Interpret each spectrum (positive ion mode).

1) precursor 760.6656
283.2622   98% C18H35O2+ | 284.2654   21% | 311.2934   100% C20H39O2+ | 312.2981   20%
Result: [M+NH4]+ of C44H86O8; probably CCCCCCCCCCCCCCCCCC(=O)OCCOCCOCCOCCOCCOC(=O)CCCCCCCCCCCCCCC or a near isomer. (p = 0.78). RT = 568 s.
Candidates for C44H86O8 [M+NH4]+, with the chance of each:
CCCCCCCCCCCCCCCCCC(=O)OCCOCCOCCOCCOCCOC(=O)CCCCCCCCCCCCCCC (78%)
something else (22%)

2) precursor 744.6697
283.2640   100% C18H35O2+ | 284.2691   20% | 309.2785   23% C20H37O2+ | 311.2945   34% C20H39O2+ | 312.2961   11% | 744.6671   9% precursor
Result: Ion formula probably C44H90NO7+. (p = 0.70). RT = 586 s.
Candidates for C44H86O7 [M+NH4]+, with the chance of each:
CCCCCCCCCCCCCCCCCC(=O)OCCOCCOCCOCCOC(=O)CCCCCCCCCCCCCCCCC (39%)
CC(C)CCCCCCCCCCCCCCC(=O)OCCOCCOCCOCCOC(=O)CCCCCCCCCCCCCCC(C)C (10%)
CCCCCCCCC=CCCCCCCCCOCCOCCOCCOCCOCCOC(=O)CCCCCCCCCCCCCCC (in silico) (3%)
something else (48%)

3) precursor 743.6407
283.2632   100% C18H35O2+ | 284.2647   15% | 311.2948   92% C20H39O2+ | 312.2982   15% | 741.5447   30%
Result: Ion formula probably C44H87O8+. (p = 0.68). RT = 568 s.
Candidates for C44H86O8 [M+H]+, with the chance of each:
CCCCCCCCCCCCCCCCCC(=O)OCCOCCOCCOCCOCCOC(=O)CCCCCCCCCCCCCCC (45%)
something else (55%)

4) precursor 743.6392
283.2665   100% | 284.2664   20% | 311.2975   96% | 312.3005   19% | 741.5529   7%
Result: Ion formula probably C44H87O8+. This ion alone may not settle the call. Some main peaks are unassigned, so the spectrum may be mixed. RT = 567 s

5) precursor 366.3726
284.2940   100% C18H38NO+ loss of C6H10 | 285.2977   20% | 366.3716   15% precursor
Result: [M+H]+ of C24H47NO; a weak lead is N-cyclohexyloctadecanamide, CCCCCCCCCCCCCCCCCC(=O)NC1CCCCC1 or something close to it. (p = 0.66). RT = 527 s.
Candidates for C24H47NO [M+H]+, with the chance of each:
N-cyclohexyloctadecanamide, CCCCCCCCCCCCCCCCCC(=O)NC1CCCCC1 (66%)
something else (34%)

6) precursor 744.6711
109.0993   4% | 283.2630   100% C18H35O2+ | 284.2657   21% | 309.2787   11% C20H37O2+ | 311.2962   36% C20H39O2+ | 312.3003   5% | 453.3275   4% | 741.5140   7%
Result: Ion formula probably C44H90NO7+. (p = 0.70). RT = 582 s.
Candidates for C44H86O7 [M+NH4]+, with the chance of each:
CCCCCCCCCCCCCCCCCC(=O)OCCOCCOCCOCCOC(=O)CCCCCCCCCCCCCCCCC (39%)
CC(C)CCCCCCCCCCCCCCC(=O)OCCOCCOCCOCCOC(=O)CCCCCCCCCCCCCCC(C)C (10%)
CCCCCCCCC=CCCCCCCCCOCCOCCOCCOCCOCCOC(=O)CCCCCCCCCCCCCCC (in silico) (3%)
something else (48%)

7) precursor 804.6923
283.2627   96% C18H35O2+ | 284.2662   22% | 311.2942   100% C20H39O2+ | 312.2975   23%
Result: [M+NH4]+ of C46H90O9; probably CCCCCCCCCCCCCCCCCC(=O)OCCOCCOCCOCCOCCOCCOC(=O)CCCCCCCCCCCCCCC or a near isomer. (p = 0.73). RT = 539 s.
Candidates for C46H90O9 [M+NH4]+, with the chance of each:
CCCCCCCCCCCCCCCCCC(=O)OCCOCCOCCOCCOCCOCCOC(=O)CCCCCCCCCCCCCCC (73%)
something else (27%)

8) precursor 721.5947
177.0993   1% | 283.2635   15% C18H35O2+ | 284.2634   5% | 285.2663   2% | 311.2960   2% C20H39O2+ | 395.3895   6% C26H51O2+ | 396.3884   2% | 719.4829   5% | 719.5813   4% | 721.5948   100% precursor
Result: Ion formula probably C44H81O7+. This scan alone may not settle the call. (p = 0.80). RT = 578 s.
Candidates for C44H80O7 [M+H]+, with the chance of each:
CCCCCCCCCCCCCCCCCCCCC1OC(=O)CC2(O)CC(=O)OC1(CCCCCCCCCCCCCCCC)OC2=O (11%)
CCCCCCCCCCCCCCCCC12OC(=O)CC(O)(CC(=O)OC1CCCCCCCCCCCCCCCCCC(C)C)C(=O)O2 (4%)
something else (85%)

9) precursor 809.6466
283.2634   2% C18H35O2+ | 284.2673   1% | 311.2938   1% C20H39O2+ | 312.2995   1% | 809.6491   100% precursor
Result: [M+Na]+ of C46H90O9; a weak lead is CCCCCCCCCCCCCCCCCC(=O)OCCOCCOCCOCCOCCOCCOC(=O)CCCCCCCCCCCCCCC or something close to it. This ion alone may not settle the call. (p = 0.67). RT = 536 s

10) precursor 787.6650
283.2627   100% C18H35O2+ | 284.2664   19% | 311.2947   100% C20H39O2+ | 312.2990   18%
Result: [M+H]+ of C46H90O9; a weak lead is CCCCCCCCCCCCCCCCCC(=O)OCCOCCOCCOCCOCCOCCOC(=O)CCCCCCCCCCCCCCC or something close to it. (p = 0.65). RT = 544 s.
Candidates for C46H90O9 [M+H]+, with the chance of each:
CCCCCCCCCCCCCCCCCC(=O)OCCOCCOCCOCCOCCOCCOC(=O)CCCCCCCCCCCCCCC (65%)
something else (35%)

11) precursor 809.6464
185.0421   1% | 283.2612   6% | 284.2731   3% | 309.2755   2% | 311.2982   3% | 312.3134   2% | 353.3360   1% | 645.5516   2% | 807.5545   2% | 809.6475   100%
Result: Ion formula probably C46H90NaO9+. This ion alone may not settle the call. RT = 531 s

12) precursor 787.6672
283.2624   100% C18H35O2+ | 284.2637   17% | 311.2943   89% C20H39O2+ | 312.2973   20%
Result: [M+H]+ of C46H90O9; a weak lead is CCCCCCCCCCCCCCCCCC(=O)OCCOCCOCCOCCOCCOCCOC(=O)CCCCCCCCCCCCCCC or something close to it. (p = 0.65). RT = 543 s.
Candidates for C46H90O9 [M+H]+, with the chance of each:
CCCCCCCCCCCCCCCCCC(=O)OCCOCCOCCOCCOCCOCCOC(=O)CCCCCCCCCCCCCCC (65%)
something else (35%)

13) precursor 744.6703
133.0824   9% | 194.9977   8% | 283.2628   100% C18H35O2+ | 284.2676   20% | 309.2799   23% C20H37O2+ | 310.2803   7% | 311.2937   27% C20H39O2+ | 312.3084   11% | 345.2550   7% | 647.5186   7%
Result: Ion formula probably C44H90NO7+. (p = 0.58). RT = 581 s.
Candidates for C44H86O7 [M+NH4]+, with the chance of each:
CCCCCCCCCCCCCCCCCC(=O)OCCOCCOCCOCCOC(=O)CCCCCCCCCCCCCCCCC (29%)
something else (71%)

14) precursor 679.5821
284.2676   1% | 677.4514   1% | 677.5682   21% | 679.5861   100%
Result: Ion formula probably C42H79O6+. This scan alone may not settle the call. RT = 601 s

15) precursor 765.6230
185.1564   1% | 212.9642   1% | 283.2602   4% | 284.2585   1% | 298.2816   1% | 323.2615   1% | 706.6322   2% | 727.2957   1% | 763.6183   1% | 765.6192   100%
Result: Ion formula probably C44H86NaO8+. This ion alone may not settle the call. RT = 556 s

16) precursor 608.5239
181.0478   14% C9H9O4+ | 182.0548   15% | 195.1040   13% | 209.1156   92% C12H17O3+ | 210.1237   23% | 237.1124   100% C13H17O4+ | 238.1174   18% | 239.1042   13% | 265.1875   11% | 310.3116   19% C20H40NO+
Result: Ion formula probably C37H70NO5+. (p = 0.63). RT = 601 s

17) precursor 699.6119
283.2625   100% C18H35O2+ | 284.2674   23% | 311.2938   95% C20H39O2+ | 312.2970   16% | 313.3017   4%
Result: [M+H]+ of C42H82O7; a weak lead is CCCCCCCCCCCCCCCCCC(=O)OCCOCCOCCOCCOC(=O)CCCCCCCCCCCCCCC or something close to it. (p = 0.64). RT = 586 s.
Candidates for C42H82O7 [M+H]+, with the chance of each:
CCCCCCCCCCCCCCCCCC(=O)OCCOCCOCCOCCOC(=O)CCCCCCCCCCCCCCC (64%)
something else (36%)

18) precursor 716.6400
283.2626   100% C18H35O2+ | 284.2671   20% | 311.2940   87% C20H39O2+ | 312.2971   18%
Result: [M+NH4]+ of C42H82O7; probably CCCCCCCCCCCCCCCCCC(=O)OCCOCCOCCOCCOC(=O)CCCCCCCCCCCCCCC or a near isomer. (p = 0.79). RT = 584 s.
Candidates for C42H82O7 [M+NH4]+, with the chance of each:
CCCCCCCCCCCCCCCCCC(=O)OCCOCCOCCOCCOC(=O)CCCCCCCCCCCCCCC (79%)
something else (21%)

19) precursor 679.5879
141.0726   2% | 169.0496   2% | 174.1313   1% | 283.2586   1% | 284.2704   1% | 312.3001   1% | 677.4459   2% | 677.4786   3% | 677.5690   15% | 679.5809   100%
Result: Ion formula probably C42H79O6+. RT = 600 s

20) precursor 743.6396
283.2639   100% C18H35O2+ | 284.2669   27% | 311.2958   97% C20H39O2+ | 312.2983   25% | 576.5124   5% | 741.5546   16%
Result: Ion formula probably C44H87O8+. (p = 0.68). RT = 571 s.
Candidates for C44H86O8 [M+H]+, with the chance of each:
CCCCCCCCCCCCCCCCCC(=O)OCCOCCOCCOCCOCCOC(=O)CCCCCCCCCCCCCCC (45%)
something else (55%)

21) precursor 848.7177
283.2629   93% C18H35O2+ | 284.2674   16% | 311.2940   100% C20H39O2+ | 312.2976   19% | 848.7127   4% precursor
Result: [M+NH4]+ of C48H94O10; probably CCCCCCCCCCCCCCCCCC(=O)OCCOCCOCCOCCOCCOCCOCCOC(=O)CCCCCCCCCCCCCCC or a near isomer. (p = 0.75). RT = 508 s.
Candidates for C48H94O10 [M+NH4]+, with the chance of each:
CCCCCCCCCCCCCCCCCC(=O)OCCOCCOCCOCCOCCOCCOCCOC(=O)CCCCCCCCCCCCCCC (75%)
something else (25%)

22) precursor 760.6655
283.2630   100% C18H35O2+ | 284.2684   18% | 285.2702   4% | 311.2955   78% C20H39O2+ | 312.2990   16%
Result: [M+NH4]+ of C44H86O8; probably CCCCCCCCCCCCCCCCCC(=O)OCCOCCOCCOCCOCCOC(=O)CCCCCCCCCCCCCCC or a near isomer. (p = 0.78). RT = 560 s.
Candidates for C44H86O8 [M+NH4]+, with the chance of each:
CCCCCCCCCCCCCCCCCC(=O)OCCOCCOCCOCCOCCOC(=O)CCCCCCCCCCCCCCC (78%)
something else (22%)

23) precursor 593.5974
309.3281   11% C20H41N2+ | 310.3098   100% C20H40NO+ | 311.3117   22% | 312.3242   5% C20H42NO+ | 327.3369   16% C20H43N2O+
Result: [M+H]+ of C38H76N2O2; probably CCCCCCCCCCCCCCCCCC(=O)NCCNC(=O)CCCCCCCCCCCCCCCCC or a near isomer. Likely class: Fatty Acyls. (p = 0.74). RT = 571 s.
Candidates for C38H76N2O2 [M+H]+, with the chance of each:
CCCCCCCCCCCCCCCCCC(=O)NCCNC(=O)CCCCCCCCCCCCCCCCC (74%)
something else (26%)

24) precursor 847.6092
137.0960   1% C9H13O+ | 283.2636   7% C18H35O2+ | 284.2636   2% | 309.2755   4% | 311.2930   11% C20H39O2+ | 312.3017   3% | 315.1495   2% | 367.3582   5% C24H47O2+ | 368.3556   6% | 847.6124   100% precursor
Result: Ion formula probably C44H88NaO13+. This ion alone may not settle the call. (p = 0.68). RT = 545 s

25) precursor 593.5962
309.3251   12% C20H41N2+ | 310.3093   100% C20H40NO+ | 311.3134   20% | 312.3185   6% | 327.3392   21% | 328.3390   4%
Result: Ion formula probably C38H77N2O2+. The call may need more than this one scan. (p = 0.56). RT = 573 s.
Candidates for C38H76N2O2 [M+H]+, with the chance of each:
CCCCCCCCCCCCCCCCCC(=O)NCCNC(=O)CCCCCCCCCCCCCCCCC (39%)
something else (61%)

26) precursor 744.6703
283.2638   100% C18H35O2+ | 284.2657   21% | 285.2677   5% | 309.2780   32% C20H37O2+ | 310.2812   6% | 311.2952   65% C20H39O2+ | 312.3000   17% | 744.6736   6% precursor
Result: Ion formula probably C44H90NO7+. (p = 0.70). RT = 587 s.
Candidates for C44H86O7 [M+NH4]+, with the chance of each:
CCCCCCCCCCCCCCCCCC(=O)OCCOCCOCCOCCOC(=O)CCCCCCCCCCCCCCCCC (39%)
CC(C)CCCCCCCCCCCCCCC(=O)OCCOCCOCCOCCOC(=O)CCCCCCCCCCCCCCC(C)C (10%)
CCCCCCCCC=CCCCCCCCCOCCOCCOCCOCCOCCOC(=O)CCCCCCCCCCCCCCC (in silico) (3%)
something else (48%)

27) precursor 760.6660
283.2624   100% C18H35O2+ | 284.2674   18% | 311.2939   70% C20H39O2+ | 312.2983   12%
Result: [M+NH4]+ of C44H86O8; probably CCCCCCCCCCCCCCCCCC(=O)OCCOCCOCCOCCOCCOC(=O)CCCCCCCCCCCCCCC or a near isomer. Likely class: Glycerolipids. (p = 0.78). RT = 561 s.
Candidates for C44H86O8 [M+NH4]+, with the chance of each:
CCCCCCCCCCCCCCCCCC(=O)OCCOCCOCCOCCOCCOC(=O)CCCCCCCCCCCCCCC (78%)
something else (22%)

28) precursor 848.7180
283.2627   95% C18H35O2+ | 284.2668   16% | 311.2938   100% C20H39O2+ | 312.2975   21%
Result: [M+NH4]+ of C48H94O10; probably CCCCCCCCCCCCCCCCCC(=O)OCCOCCOCCOCCOCCOCCOCCOC(=O)CCCCCCCCCCCCCCC or a near isomer. (p = 0.75). RT = 510 s.
Candidates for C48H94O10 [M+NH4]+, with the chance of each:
CCCCCCCCCCCCCCCCCC(=O)OCCOCCOCCOCCOCCOCCOCCOC(=O)CCCCCCCCCCCCCCC (75%)
something else (25%)

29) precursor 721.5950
283.2628   4% C18H35O2+ | 284.2635   1% | 395.3857   1% C26H51O2+ | 721.5955   100% precursor
Result: [M+Na]+ of C42H82O7; probably CCCCCCCCCCCCCCCCCC(=O)OCCOCCOCCOCCOC(=O)CCCCCCCCCCCCCCC or a near isomer. This ion alone may not settle the call. (p = 0.74). RT = 580 s

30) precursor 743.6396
283.2625   100% C18H35O2+ | 284.2681   17% | 311.2937   92% C20H39O2+ | 312.2975   18%
Result: Ion formula probably C44H87O8+. (p = 0.68). RT = 566 s.
Candidates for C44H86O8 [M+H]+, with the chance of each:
CCCCCCCCCCCCCCCCCC(=O)OCCOCCOCCOCCOCCOC(=O)CCCCCCCCCCCCCCC (45%)
something else (55%)

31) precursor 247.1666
107.0583   25% | 124.0875   100% C6H10N3+ | 148.0833   32% | 149.0859   11% | 149.1052   9% | 162.0628   8% | 176.0916   11% C8H10N5+ loss of C4H9N | 180.0867   9% | 206.1445   7% | 218.0567   7%
Result: Ion formula probably C12H19N6+. This scan alone may not settle the call. (p = 0.88). RT = 503 s

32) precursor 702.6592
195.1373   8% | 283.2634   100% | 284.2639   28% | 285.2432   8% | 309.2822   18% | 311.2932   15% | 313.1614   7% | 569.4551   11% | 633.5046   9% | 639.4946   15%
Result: Formula candidates: C42H88NO6+ (score 0.22, explains 49%). RT = 601 s

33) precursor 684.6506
252.2650   10% | 264.2691   45% C18H34N+ | 265.2666   20% | 270.2816   8% | 282.2776   100% C18H36NO+ | 283.2809   34% | 300.2883   57% C18H38NO2+ | 648.6281   10% C42H82NO3+ loss of 2 H2O | 666.6359   46% C42H84NO4+ loss of H2O | 667.6368   20%
Result: Tentatively the lipid Cer 42:0;O4 (C42H85NO5, [M+H]+). (p = 0.51). RT = 556 s

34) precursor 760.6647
283.2628   100% C18H35O2+ | 284.2661   18% | 311.2936   93% C20H39O2+ | 312.2972   18%
Result: [M+NH4]+ of C44H86O8; probably CCCCCCCCCCCCCCCCCC(=O)OCCOCCOCCOCCOCCOC(=O)CCCCCCCCCCCCCCC or a near isomer. (p = 0.78). RT = 567 s.
Candidates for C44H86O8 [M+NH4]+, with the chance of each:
CCCCCCCCCCCCCCCCCC(=O)OCCOCCOCCOCCOCCOC(=O)CCCCCCCCCCCCCCC (78%)
something else (22%)

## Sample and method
Source: Actinomycetes
Study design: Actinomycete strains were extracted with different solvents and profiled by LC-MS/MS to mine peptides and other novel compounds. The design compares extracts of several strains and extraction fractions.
Title: T ISH SEVEN STRAIN MODELLING
Accession: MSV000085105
